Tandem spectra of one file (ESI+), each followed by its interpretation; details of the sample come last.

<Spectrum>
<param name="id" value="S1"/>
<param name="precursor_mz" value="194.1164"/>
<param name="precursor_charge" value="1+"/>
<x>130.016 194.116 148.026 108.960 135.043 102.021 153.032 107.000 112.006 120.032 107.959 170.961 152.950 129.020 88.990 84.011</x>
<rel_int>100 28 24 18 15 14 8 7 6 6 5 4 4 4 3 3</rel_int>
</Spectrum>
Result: Ion formula probably C11H16NO2+. Some main peaks are unassigned, so the spectrum may be mixed. Retention time: 0.5 min.

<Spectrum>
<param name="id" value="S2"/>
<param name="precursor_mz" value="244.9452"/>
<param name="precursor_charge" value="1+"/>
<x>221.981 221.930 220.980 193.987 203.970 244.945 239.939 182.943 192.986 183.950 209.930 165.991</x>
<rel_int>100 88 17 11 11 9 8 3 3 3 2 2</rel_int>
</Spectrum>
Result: Reads as inorganic or metal-containing ion. Confidence 0.80. Retention time: 0.5 min.

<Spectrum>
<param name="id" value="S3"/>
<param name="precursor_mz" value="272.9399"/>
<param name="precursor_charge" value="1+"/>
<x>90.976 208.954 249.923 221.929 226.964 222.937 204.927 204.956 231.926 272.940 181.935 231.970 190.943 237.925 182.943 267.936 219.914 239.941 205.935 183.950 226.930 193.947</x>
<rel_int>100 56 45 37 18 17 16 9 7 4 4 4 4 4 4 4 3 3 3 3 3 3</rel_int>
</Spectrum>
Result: Reads as inorganic or metal-containing ion. Confidence 0.80. Retention time: 0.6 min.

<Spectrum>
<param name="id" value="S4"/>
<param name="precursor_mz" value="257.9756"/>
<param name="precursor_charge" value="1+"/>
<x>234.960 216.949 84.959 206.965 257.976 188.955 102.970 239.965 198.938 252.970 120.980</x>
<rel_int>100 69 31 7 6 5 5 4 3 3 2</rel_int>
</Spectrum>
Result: Reads as inorganic or metal-containing ion. Confidence 0.80. Retention time: 0.6 min.

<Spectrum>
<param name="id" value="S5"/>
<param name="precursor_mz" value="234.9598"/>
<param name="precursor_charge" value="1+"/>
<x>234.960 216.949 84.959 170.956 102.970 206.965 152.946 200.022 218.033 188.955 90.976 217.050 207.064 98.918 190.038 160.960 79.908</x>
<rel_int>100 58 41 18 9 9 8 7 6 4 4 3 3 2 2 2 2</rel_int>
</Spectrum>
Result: Reads as inorganic or metal-containing ion. Confidence 0.80. Retention time: 0.6 min.

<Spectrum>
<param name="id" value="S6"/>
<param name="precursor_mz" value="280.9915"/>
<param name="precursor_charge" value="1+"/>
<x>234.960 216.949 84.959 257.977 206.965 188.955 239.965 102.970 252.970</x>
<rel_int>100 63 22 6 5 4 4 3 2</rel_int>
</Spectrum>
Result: Reads as inorganic or metal-containing ion. Confidence 0.80. Retention time: 0.6 min.

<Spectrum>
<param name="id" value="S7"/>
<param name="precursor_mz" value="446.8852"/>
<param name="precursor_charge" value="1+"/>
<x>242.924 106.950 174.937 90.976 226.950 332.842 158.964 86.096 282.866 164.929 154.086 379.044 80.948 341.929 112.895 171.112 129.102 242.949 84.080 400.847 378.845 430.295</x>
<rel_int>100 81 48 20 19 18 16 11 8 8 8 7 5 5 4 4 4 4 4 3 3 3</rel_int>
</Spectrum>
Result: Reads as inorganic or metal-containing ion. Confidence 0.80. Retention time: 0.6 min.

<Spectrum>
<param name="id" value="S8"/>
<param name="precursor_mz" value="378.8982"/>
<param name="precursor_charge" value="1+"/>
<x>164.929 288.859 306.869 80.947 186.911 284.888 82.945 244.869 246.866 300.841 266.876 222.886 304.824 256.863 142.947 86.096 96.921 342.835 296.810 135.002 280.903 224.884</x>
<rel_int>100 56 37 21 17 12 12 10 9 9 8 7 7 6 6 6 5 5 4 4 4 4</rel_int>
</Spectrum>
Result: Reads as inorganic or metal-containing ion. Confidence 0.65. Retention time: 0.7 min.

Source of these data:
Source given for the study: environmental samples
Mass spectrometer: Q Exactive
Sample: bloom: 3; material: sea spray aerosol; setting: BEAST 2018 mesocosm experiment
Project: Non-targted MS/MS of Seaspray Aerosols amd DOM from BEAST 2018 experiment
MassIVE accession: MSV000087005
